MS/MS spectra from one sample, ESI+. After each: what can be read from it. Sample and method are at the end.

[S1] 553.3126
over 30% | 98.060 [C5H8NO+], 332.222 [C20H30NO3+], 553.312 [C28H45N2O9+ (precursor)]
10 to 30% | 85.028 [C4H5O2+], 120.080 [C8H10N+], 127.039 [C6H7O3+], 145.049 [C6H9O4+], 208.133 [C12H18NO2+], 268.154 [C14H22NO4+], 446.254 [C25H36NO6+ (C3H9NO3 lost)], 464.264 [C25H38NO7+ (C3H7NO2 lost)], 493.289 [C26H41N2O7+ (C2H4O2 lost)]
up to 10% | 72.080 [C4H10N+], 99.044 [C5H7O2+], 107.085 [C8H11+], 119.085 [C9H11+], 150.091 [C9H12NO+], 154.086 [C8H12NO2+], 159.116 [C12H15+], 162.076 [C6H12NO4+], 290.212 [C18H28NO2+], 475.279 [C26H39N2O6+ (C2H6O3 lost)]
Call: Likely formula C28H44N2O9 ([M+H]+, ion C28H45N2O9+). Likely class: Organooxygen compounds. Observed at 5.4 min.

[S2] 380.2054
over 30% | 98.060 [C5H8NO+], 248.126 [C12H19NNaO3+ (C6H12O3 lost)], 308.147 [C14H23NNaO5+ (C4H8O lost)], 380.205 [C18H31NNaO6+ (precursor)]
10 to 30% | 99.044 [C5H7O2+], 208.133 [C12H18NO2+ (C6H13NaO4 lost)], 226.144 [C12H20NO3+ (C6H11NaO3 lost)], 302.173 [C16H25NNaO3+ (C2H6O3 lost)], 320.183 [C16H27NNaO4+ (C2H4O2 lost)]
up to 10% | 70.065 [C4H8N+], 71.049, 72.081, 109.101 [C8H13+], 110.071, 110.096, 111.080, 122.071, 123.079, 124.087, 150.090, 280.191 [C16H26NO3+ (C2H5NaO3 lost)], 298.202 [C16H28NO4+ (C2H3NaO2 lost)]
Call: Likely formula C18H31NO6 ([M+Na]+, ion C18H31NNaO6+). This ion alone may not settle the call. Observed at 5.4 min.

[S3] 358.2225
over 30% | 98.060 [C5H8NO+], 226.144 [C12H20NO3+ (C6H12O3 lost)], 280.191 [C16H26NO3+ (C2H6O3 lost)]
10 to 30% | 86.096 [C5H12N+], 99.044 [C5H7O2+], 107.085 [C8H11+], 109.101 [C8H13+], 110.096 [C7H12N+], 111.080 [C7H11O+], 154.086 [C8H12NO2+], 208.133 [C12H18NO2+ (C6H14O4 lost)], 298.202 [C16H28NO4+ (C2H4O2 lost)]
up to 10% | 72.081 [C4H10N+], 74.060 [C3H8NO+], 81.033 [C5H5O+], 93.070 [C7H9+], 128.107 [C7H14NO+], 150.091 [C9H12NO+], 165.127 [C11H17O+ (C7H15NO5 lost)], 180.138 [C11H18NO+ (C7H14O5 lost)], 182.154 [C11H20NO+ (C7H12O5 lost)], 262.180 [C16H24NO2+ (C2H8O4 lost)]
Call: Likely formula C18H31NO6 ([M+H]+, ion C18H32NO6+). Observed at 5.4 min.

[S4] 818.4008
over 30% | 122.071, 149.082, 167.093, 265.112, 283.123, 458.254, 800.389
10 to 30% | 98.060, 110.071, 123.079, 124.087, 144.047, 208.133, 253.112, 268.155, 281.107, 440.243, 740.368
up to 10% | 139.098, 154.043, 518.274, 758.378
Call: Neutral losses: H2O to 800.389. Fragments with one fitting formula: 139.098 C6H11N4+, 124.087 C6H10N3+, 122.071 C6H8N3+, 110.071 C5H8N3+. Observed at 5.4 min.

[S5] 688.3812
over 30% | 268.155 [C14H22NO4+], 278.103 [C14H16NO5+], 593.322 [C34H45N2O7+ (C2H9NO3 lost)], 611.333 [C34H47N2O8+ (C2H7NO2 lost)], 653.344 [C36H49N2O9+ (H2O + NH3 lost)], 671.354 [C36H51N2O10+ (NH3 lost)], 688.380 [C36H54N3O10+ (precursor)]
10 to 30% | 98.060 [C5H8NO+], 150.091 [C9H12NO+], 154.086 [C8H12NO2+], 208.133 [C12H18NO2+], 296.113 [C14H18NO6+], 446.254 [C25H36NO6+], 496.269 [C29H38NO6+ (C7H16N2O4 lost)]
up to 10% | 99.044 [C5H7O2+], 110.096 [C7H12N+], 128.107 [C7H14NO+], 226.143 [C12H20NO3+], 298.129 [C14H20NO6+], 428.244 [C25H34NO5+], 541.292 [C30H41N2O7+ (C6H13NO3 lost)], 575.312 [C34H43N2O6+ (C2H11NO4 lost)]
Call: Ion formula probably C36H54N3O10+. Observed at 5.5 min.

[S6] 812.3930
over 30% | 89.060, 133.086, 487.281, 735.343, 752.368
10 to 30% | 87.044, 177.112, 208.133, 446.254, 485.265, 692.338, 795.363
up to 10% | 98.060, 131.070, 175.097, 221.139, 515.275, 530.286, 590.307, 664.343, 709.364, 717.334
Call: Neutral losses: NH3 to 795.363. Fragments with one fitting formula: 131.070 C6H11O3+, 98.060 C5H8NO+, 89.060 C4H9O2+, 87.044 C4H7O2+. Often a marker: 89.060 (polyethylene glycol unit); isomers are possible. Observed at 5.5 min.

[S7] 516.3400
over 30% | 86.096 [C5H12N+], 89.060, 157.134 [C8H17N2O+], 185.129 [C9H17N2O2+], 201.124 [C9H17N2O3+], 219.135 [C9H19N2O4+]
10 to 30% | 133.086, 173.129 [C8H17N2O2+], 298.213 [C15H28N3O3+], 332.218 [C15H30N3O5+ (C9H16N2O2 lost)]
up to 10% | 70.065 [C4H8N+], 84.081 [C5H10N+], 87.044 [C4H7O2+], 90.063, 101.060 [C5H9O2+], 103.075 [C5H11O2+], 132.102 [C6H14NO2+], 147.102 [C7H15O3+], 253.192 [C14H25N2O2+], 314.208 [C15H28N3O4+], 367.235 [C18H31N4O4+ (C6H15NO3 lost)], 385.245 [C18H33N4O5+ (C6H13NO2 lost)]
Call: Likely formula C24H45N5O7 ([M+H]+, ion C24H46N5O7+). Observed at 5.5 min.
Structure candidates for C24H45N5O7 [M+H]+, most likely first: CCC(C)C(N)C(=O)NC(CC(C)C)C(=O)NC(C)C(=O)NC(CO)C(=O)NC(CC(C)C)C(=O)O: 10%; CCC(C)C(NC(=O)C(C)N)C(=O)NC(C(=O)NC(CO)C(=O)NC(CC(C)C)C(=O)O)C(C)CC (in silico): 8%; CCC(C)C(NC(=O)C(C)NC(=O)C(N)CC(C)C)C(=O)NC(C(=O)NC(CO)C(=O)O)C(C)CC (in silico): 4%; none of these: 78%

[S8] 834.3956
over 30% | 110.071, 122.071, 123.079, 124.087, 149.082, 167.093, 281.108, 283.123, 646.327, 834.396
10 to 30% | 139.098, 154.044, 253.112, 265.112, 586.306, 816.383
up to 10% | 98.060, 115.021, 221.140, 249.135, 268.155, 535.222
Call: Neutral losses: H2O to 816.383. Fragments with one fitting formula: 167.093 C7H11N4O+, 149.082 C7H9N4+, 139.098 C6H11N4+, 124.087 C6H10N3+, 122.071 C6H8N3+, 110.071 C5H8N3+, 98.060 C5H8NO+. Often a marker: 110.071 (histidine immonium); isomers are possible. Observed at 5.5 min.

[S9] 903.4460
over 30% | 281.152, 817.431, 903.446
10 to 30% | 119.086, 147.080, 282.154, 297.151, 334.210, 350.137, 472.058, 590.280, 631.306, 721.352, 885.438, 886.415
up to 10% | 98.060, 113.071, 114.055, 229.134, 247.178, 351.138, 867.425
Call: Neutral losses: 2 H2O to 867.425. Fragments with one fitting formula: 119.086 C9H11+, 114.055 C5H8NO2+, 113.071 C5H9N2O+, 98.060 C5H8NO+. Observed at 5.5 min.

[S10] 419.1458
over 30% | 84.081 [C5H10N+], 137.023 [C7H5O3+], 283.129 [C13H19N2O5+ (C7H4O3 lost)]
10 to 30% | 129.102 [C6H13N2O+], 130.086 [C6H12NO2+], 147.113 [C6H15N2O2+], 220.097 [C12H14NO3+ (C8H9NO5 lost)]
up to 10% | 154.050, 265.119
Call: [M+H]+ of C20H22N2O8; best candidate, uncertain: Azotochelin, O=C(NCCCCC(NC(=O)c1cccc(O)c1O)C(=O)O)c1cccc(O)c1O. Observed at 5.5 min.
Structure candidates for C20H22N2O8 [M+H]+, most likely first: Azotochelin, O=C(NCCCCC(NC(=O)c1cccc(O)c1O)C(=O)O)c1cccc(O)c1O: 68%; none of these: 32%

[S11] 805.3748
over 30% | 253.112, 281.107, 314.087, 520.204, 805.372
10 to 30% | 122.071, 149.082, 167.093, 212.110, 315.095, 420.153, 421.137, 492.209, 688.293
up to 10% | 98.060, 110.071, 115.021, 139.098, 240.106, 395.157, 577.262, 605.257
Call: Fragments with one fitting formula: 167.093 C7H11N4O+, 139.098 C6H11N4+, 122.071 C6H8N3+, 110.071 C5H8N3+. Observed at 5.5 min.

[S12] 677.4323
over 30% | 89.060 [C4H9O2+], 133.086
10 to 30% | 87.044 [C4H7O2+]
up to 10% | 84.081, 86.096, 98.060, 101.060 [C5H9O2+], 103.076, 117.091, 129.091, 131.070, 140.071, 147.102 [C7H15O3+], 175.097, 177.113 [C8H17O4+], 191.128, 221.139, 235.155, 268.156
Call: Ion formula probably C31H65O15+. Likely class: Organooxygen compounds. Observed at 5.5 min.

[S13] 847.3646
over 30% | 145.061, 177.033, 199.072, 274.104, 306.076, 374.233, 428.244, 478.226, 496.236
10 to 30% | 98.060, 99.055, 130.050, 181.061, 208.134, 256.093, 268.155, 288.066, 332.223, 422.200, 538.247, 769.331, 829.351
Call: Neutral losses: H2O to 829.351. Fragments with one fitting formula: 145.061 C5H9N2O3+, 130.050 C5H8NO3+, 99.055 C4H7N2O+, 98.060 C5H8NO+. Observed at 5.5 min.

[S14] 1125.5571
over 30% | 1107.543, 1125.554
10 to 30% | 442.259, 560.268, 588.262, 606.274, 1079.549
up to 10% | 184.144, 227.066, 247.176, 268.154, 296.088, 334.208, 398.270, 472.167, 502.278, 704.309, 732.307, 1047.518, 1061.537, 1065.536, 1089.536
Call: Neutral losses: H2O to 1107.543, 2 H2O to 1089.536, CH2O2 to 1079.549, CH2O2 + H2O to 1061.537. Observed at 5.5 min.

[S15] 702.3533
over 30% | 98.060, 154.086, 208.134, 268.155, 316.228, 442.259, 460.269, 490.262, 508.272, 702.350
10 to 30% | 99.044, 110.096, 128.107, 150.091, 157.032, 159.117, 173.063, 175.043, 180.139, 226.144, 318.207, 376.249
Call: Candidate ion formulas, none certain: C41H47F3N3O4+ 0.84. Top candidate: [M+H]+ of C41H46F3N3O4. Assuming C41H47F3N3O4+: peaks explained: 376.249 C22H34NO4+, 268.155 C14H22NO4+, 159.117 C12H15+, 154.086 C8H12NO2+, 150.091 C9H12NO+, 128.107 C7H14NO+, 110.096 C7H12N+, 99.044 C5H7O2+, 98.060 C5H8NO+. Observed at 5.5 min.

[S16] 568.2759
over 30% | 98.060, 99.044 [C5H7O2+], 110.096, 154.086 [C8H12NO2+], 208.134 [C12H18NO2+], 332.223 [C20H30NO3+], 509.279
10 to 30% | 81.070 [C6H9+], 95.049 [C6H7O+], 99.063, 107.085 [C8H11+], 109.065 [C7H9O+], 119.085 [C9H11+], 128.107, 136.076, 155.089, 268.155 [C14H22NO4+], 269.159 [C11H25O7+], 293.195 [C14H29O6+], 305.196 [C15H29O6+], 491.257, 551.274 [C28H41NO10+•]
Call: Ion formula probably C28H42NO11+. Observed at 5.6 min.

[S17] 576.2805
over 30% | 89.060 [C4H9O2+], 133.086
10 to 30% | 87.044 [C4H7O2+], 101.060 [C5H9O2+], 103.075 [C5H11O2+], 147.102 [C7H15O3+], 576.279 [C28H43NNaO10+ (precursor)]
up to 10% | 73.028, 129.091, 131.070, 145.086, 175.097, 177.113 [C8H17O4+], 191.128 [C9H19O4+], 205.144, 221.139, 235.155, 249.170, 424.138, 446.216, 516.257 [C26H39NNaO8+ (C2H4O2 lost)], 559.369
Call: Likely formula C28H43NO10 ([M+Na]+, ion C28H43NNaO10+). This scan alone may not settle the call. Observed at 5.6 min.

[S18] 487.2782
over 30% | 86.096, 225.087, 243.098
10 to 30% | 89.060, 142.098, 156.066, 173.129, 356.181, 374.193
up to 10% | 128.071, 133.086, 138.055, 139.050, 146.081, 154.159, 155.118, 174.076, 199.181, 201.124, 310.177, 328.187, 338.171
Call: Fragments with one fitting formula: 173.129 C8H17N2O2+, 156.066 C7H10NO3+, 155.118 C8H15N2O+, 146.081 C6H12NO3+, 142.098 C6H12N3O+, 139.050 C6H7N2O2+, 128.071 C6H10NO2+, 89.060 C4H9O2+, 86.096 C5H12N+. Often a marker: 86.096 (leucine or isoleucine immonium); isomers are possible. Observed at 5.6 min.

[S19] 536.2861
over 30% | 98.060 [C5H8NO+], 99.044 [C5H7O2+], 110.096 [C7H12N+], 128.107 [C7H14NO+], 154.086 [C8H12NO2+], 180.138 [C11H18NO+], 268.155 [C14H22NO4+], 458.254 [C26H36NO6+ (C2H6O3 lost)], 476.264 [C26H38NO7+ (C2H4O2 lost)]
10 to 30% | 95.049 [C6H7O+], 107.049 [C7H7O+], 107.085 [C8H11+], 126.091 [C7H12NO+], 145.101 [C11H13+], 147.117 [C11H15+], 150.091 [C9H12NO+], 153.054 [C8H9O3+], 159.117 [C12H15+], 173.133 [C13H17+], 208.133 [C12H18NO2+], 396.242, 536.284 [C28H42NO9+ (precursor)]
Call: [M+H]+ of C28H41NO9; a weak lead is Thailanstatin A, CC(=O)OC(C)C=CC(=O)NC1CC(C)C(CC=C(C)C=CC2OC(CC(=O)O)CC3(CO3)C2O)OC1C or something close to it. Observed at 5.6 min.
Structure candidates for C28H41NO9 [M+H]+, most likely first: Thailanstatin A, CC(=O)OC(C)C=CC(=O)NC1CC(C)C(CC=C(C)C=CC2OC(CC(=O)O)CC3(CO3)C2O)OC1C: 21%; none of these: 79%

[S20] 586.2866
over 30% | 98.060 [C5H8NO+], 99.044 [C5H7O2+], 110.096 [C7H12N+], 154.086 [C8H12NO2+], 208.134 [C12H18NO2+], 252.160 [C14H22NO3+], 268.155 [C14H22NO4+], 294.171 [C16H24NO4+], 492.259 [C26H38NO8+ (C2H6O4 lost)]
10 to 30% | 81.034 [C5H5O+], 107.086 [C8H11+], 128.107 [C7H14NO+], 150.092 [C9H12NO+], 180.139 [C11H18NO+], 234.149 [C14H20NO2+], 253.167 [C14H23NO3+•], 303.215, 304.191 [C18H26NO3+], 338.197 [C18H28NO5+], 458.254 [C26H36NO6+ (C2H8O6 lost)], 476.264 [C26H38NO7+ (C2H6O5 lost)], 494.274 [C26H40NO8+ (C2H4O4 lost)]
Call: Ion formula probably C28H44NO12+. Observed at 5.6 min.

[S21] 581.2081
over 30% | 482.139 [C19H29N3NaO6S2+ (C5H9NO lost)], 581.208 [C24H38N4NaO7S2+ (precursor)]
10 to 30% | 353.097, 381.092 [C15H22N2NaO4S2+], 464.129 [C19H27N3NaO5S2+ (C5H11NO2 lost)]
up to 10% | 147.052, 207.111, 289.153, 290.148 [C13H21N3NaO3+], 292.127, 295.055, 316.127, 334.138, 336.082, 337.102, 372.190, 399.102, 408.139, 415.195, 416.180, 433.206, 436.134
Call: Ion formula probably C24H38N4NaO7S2+. Observed at 5.6 min.

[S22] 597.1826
over 30% | 309.179 [C12H29N4OS2+], 310.182, 311.184, 597.180 [C24H38KN4O7S2+ (precursor)]
10 to 30% | 498.113 [C19H29KN3O6S2+ (C5H9NO lost)], 537.279
up to 10% | 84.081 [C5H10N+], 86.096 [C5H12N+], 98.060 [C5H8NO+], 107.086, 154.085, 196.095 [C6H18N3S2+], 197.098 [C9H15N3S+•], 208.134 [C12H18NO2+], 318.208, 329.164, 332.092, 446.258, 449.174, 480.101 [C19H27KN3O5S2+ (C5H11NO2 lost)], 493.286, 518.403
Call: Likely formula C24H38N4O7S2 ([M+K]+, ion C24H38KN4O7S2+). This ion alone may not settle the call. Observed at 5.6 min.

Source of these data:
Sample origin: Burkholderia
Acquired on: Orbitrap ID-X
Sample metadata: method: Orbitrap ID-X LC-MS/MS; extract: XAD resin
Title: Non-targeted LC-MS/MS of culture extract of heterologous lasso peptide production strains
